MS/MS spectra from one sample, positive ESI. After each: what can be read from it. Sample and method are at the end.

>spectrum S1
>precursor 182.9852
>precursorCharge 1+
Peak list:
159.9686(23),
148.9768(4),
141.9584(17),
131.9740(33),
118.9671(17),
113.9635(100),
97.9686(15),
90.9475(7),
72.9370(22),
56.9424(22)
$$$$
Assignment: Likely inorganic or metal-containing ion. It comes off at 412 s.

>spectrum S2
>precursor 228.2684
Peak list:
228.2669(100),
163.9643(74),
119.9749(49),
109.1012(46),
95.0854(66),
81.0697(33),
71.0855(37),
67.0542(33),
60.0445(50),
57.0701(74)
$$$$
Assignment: Composition C15H34N+; not identified further. It comes off at 412 s.

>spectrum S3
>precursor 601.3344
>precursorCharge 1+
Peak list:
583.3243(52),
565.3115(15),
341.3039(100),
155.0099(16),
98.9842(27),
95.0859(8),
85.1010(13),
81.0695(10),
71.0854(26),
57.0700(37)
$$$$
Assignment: Likely the lipid LPI 18:0 (C27H53O12P, [M+H]+). It comes off at 407 s.
Fragment ions: 583.3243 C27H52O11P+ (H2O lost) | 565.3115 C27H50O10P+ (2 H2O lost) | 341.3039 C21H41O3+ | 155.0099 C3H8O5P+ | 98.9842 H4O4P+ | 95.0859 C7H11+ | 85.1010 C6H13+ | 81.0695 C6H9+ | 71.0854 C5H11+ | 57.0700 C4H9+

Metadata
Mass spectrometer: Q Exactive
Sample: run type: blank
Data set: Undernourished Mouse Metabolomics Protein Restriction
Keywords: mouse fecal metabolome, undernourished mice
